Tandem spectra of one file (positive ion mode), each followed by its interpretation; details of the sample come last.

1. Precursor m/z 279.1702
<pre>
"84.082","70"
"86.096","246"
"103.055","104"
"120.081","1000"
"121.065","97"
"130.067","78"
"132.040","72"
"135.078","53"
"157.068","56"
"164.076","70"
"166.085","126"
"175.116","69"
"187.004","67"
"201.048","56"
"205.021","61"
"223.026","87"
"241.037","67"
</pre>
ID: [M+H]+ of C15H22N2O3; probably H-Phe-Leu-OH, CC(C)CC(NC(=O)C(N)Cc1ccccc1)C(=O)O or a near isomer. Class: Carboxylic acids and derivatives. Retention 211 s.
Structure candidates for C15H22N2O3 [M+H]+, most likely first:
  H-Leu-Phe-OH, CC(C)CC(N)C(=O)NC(Cc1ccccc1)C(=O)O, p=18%
  H-Phe-Leu-OH, CC(C)CC(NC(=O)C(N)Cc1ccccc1)C(=O)O, p=8%
  H-Ile-Phe, CCC(C)C(N)C(=O)NC(Cc1ccccc1)C(=O)O, p=5%
  something else, p=69%
Annotated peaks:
  86.096: C5H12N+
  103.055: C8H7+
  120.081: C8H10N+
  121.065: C8H9O+

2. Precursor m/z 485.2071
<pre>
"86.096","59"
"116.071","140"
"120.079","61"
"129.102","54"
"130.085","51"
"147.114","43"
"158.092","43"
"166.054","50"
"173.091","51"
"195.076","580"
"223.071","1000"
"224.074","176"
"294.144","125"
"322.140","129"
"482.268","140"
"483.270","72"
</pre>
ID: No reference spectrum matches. No confident formula. Low-mass fragments fit 129.102 C6H13N2O+, 116.071 C5H10NO2+, 86.096 C5H12N+. Retention 211 s.

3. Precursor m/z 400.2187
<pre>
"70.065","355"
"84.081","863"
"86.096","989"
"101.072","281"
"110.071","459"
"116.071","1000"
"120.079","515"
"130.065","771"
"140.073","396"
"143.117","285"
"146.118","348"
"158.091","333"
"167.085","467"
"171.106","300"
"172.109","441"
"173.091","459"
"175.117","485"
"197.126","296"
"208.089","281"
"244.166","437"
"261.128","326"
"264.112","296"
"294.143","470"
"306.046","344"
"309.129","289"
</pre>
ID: Tentative composition C17H30N5O6+. This spectrum alone may not be enough to confirm it. Retention 211 s.
Structure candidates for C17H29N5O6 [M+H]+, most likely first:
  CC(N)C(=O)NCC(=O)N1CCCC1C(=O)NC(C(=O)NCC(=O)O)C(C)C (in silico), p=10%
  something else, p=90%
Annotated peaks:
  70.065: C4H8N+
  84.081: C5H10N+
  86.096: C5H12N+
  101.072: C4H9N2O+
  110.071: C5H8N3+
  116.071: C5H10NO2+
  130.065: C9H8N+
  146.118: C7H16NO2+
  167.085: C13H11+
  173.091: C7H13N2O3+
  244.166: C11H22N3O3+

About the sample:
Organism or sample type: Acinonyx jubatus
Acquired on: maXis
Method: C18 positive ESI maXis
Health: healthy
Treatment: original diet (Special Beef)
Material: feces
Dataset: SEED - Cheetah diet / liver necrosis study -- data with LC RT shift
